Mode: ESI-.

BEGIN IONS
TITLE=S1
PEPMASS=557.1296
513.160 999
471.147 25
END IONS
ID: Tentative composition C27H25O13-. A better scan would help confirm this. Some main peaks are unassigned, so the spectrum may be mixed. tR 3633 s. Energy setting: 35.

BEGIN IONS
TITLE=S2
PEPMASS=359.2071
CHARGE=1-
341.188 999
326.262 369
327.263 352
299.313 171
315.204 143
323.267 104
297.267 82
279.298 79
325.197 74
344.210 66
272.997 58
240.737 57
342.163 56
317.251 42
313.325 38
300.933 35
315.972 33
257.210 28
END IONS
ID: Tentative composition C18H31O7-. Some main peaks are unassigned, so the spectrum may be mixed. tR 3635 s. Energy setting: 35.

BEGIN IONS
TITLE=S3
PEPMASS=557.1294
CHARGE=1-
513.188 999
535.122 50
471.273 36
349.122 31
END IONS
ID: Tentative composition C27H25O13-. A better scan would help confirm this. Some main peaks are unassigned, so the spectrum may be mixed. tR 3635 s. Energy setting: 35.

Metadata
Listed for the study as a whole: Petroselinum crispum, blank sample
MS platform: LTQ-FT (Thermo Fisher Scientific)
Sample metadata: cultivar: Paramount; treatment: cultivation shelf grown; tissue: shoot
Dataset: LC-MS analysis of parsley
